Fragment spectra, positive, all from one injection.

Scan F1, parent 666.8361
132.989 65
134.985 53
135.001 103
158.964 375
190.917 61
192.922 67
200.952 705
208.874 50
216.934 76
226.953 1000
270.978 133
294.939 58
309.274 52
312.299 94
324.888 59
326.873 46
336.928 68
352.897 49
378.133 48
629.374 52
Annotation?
Reads as inorganic or metal-containing ion. This scan alone may not settle the call. (p = 0.78). Elutes at 561 s.

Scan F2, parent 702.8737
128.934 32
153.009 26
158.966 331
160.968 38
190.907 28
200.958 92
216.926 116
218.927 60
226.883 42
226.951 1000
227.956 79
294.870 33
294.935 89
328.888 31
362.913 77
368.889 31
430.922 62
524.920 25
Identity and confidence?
Probably not a sample metabolite as such: salt cluster ion, C10O10F15Na6+. (p = 0.64). Elutes at 558 s.

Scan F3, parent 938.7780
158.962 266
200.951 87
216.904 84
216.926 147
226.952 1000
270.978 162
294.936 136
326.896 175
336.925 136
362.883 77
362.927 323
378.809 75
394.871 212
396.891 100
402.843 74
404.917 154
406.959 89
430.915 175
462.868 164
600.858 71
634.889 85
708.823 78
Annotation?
Ion formula probably C57H105NNaO7+. Another ion of the same compound would help confirm this. Much of the strong signal is not assigned to this ion. Elutes at 557 s.

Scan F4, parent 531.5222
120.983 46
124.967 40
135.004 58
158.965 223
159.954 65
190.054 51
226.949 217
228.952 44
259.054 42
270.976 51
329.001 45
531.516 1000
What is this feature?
Ion formula probably C33H68N2NaO+. Another ion of the same compound would help confirm this. Elutes at 691 s.

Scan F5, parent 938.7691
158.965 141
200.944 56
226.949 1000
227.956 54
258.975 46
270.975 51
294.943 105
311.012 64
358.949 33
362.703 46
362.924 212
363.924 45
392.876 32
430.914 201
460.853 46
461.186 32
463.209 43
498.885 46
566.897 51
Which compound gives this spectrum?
Probably not a sample metabolite as such: salt cluster ion, C11H15O24Cl2Na13K+. (p = 0.66). Elutes at 687 s.

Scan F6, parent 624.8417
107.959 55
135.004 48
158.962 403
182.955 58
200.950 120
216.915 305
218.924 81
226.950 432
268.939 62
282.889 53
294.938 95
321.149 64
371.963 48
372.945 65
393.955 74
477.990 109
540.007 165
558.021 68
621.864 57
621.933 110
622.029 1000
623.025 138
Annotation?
Reads as inorganic or metal-containing ion. This scan alone may not settle the call. (p = 0.70). Elutes at 651 s.

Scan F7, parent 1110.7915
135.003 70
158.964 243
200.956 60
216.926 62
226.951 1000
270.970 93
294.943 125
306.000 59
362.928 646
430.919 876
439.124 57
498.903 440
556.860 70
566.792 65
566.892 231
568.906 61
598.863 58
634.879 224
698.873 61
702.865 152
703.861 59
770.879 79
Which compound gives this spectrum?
Probably not a sample metabolite as such: salt cluster ion, C16H12O28F6Na15+. (p = 0.90). Elutes at 626 s.

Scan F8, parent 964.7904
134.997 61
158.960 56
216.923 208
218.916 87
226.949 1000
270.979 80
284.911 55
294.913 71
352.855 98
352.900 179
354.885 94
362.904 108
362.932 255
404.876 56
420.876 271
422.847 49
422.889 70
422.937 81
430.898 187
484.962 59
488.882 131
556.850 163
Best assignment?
Probably not a sample metabolite as such: salt cluster ion, C13H13O26ClNa15+. This scan alone may not settle the call. (p = 0.69). Elutes at 633 s.

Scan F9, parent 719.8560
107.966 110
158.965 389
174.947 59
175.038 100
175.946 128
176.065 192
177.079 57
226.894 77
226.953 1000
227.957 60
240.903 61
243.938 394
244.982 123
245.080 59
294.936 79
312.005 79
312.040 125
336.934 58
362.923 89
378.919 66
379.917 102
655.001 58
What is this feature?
Probably not a sample metabolite as such: salt cluster ion, C9H9NO21Na11+. (p = 0.54). Elutes at 715 s.

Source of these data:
Acquired on: maXis
Run type: blank
Method: positive mode LC-MS/MS, maXis
Title: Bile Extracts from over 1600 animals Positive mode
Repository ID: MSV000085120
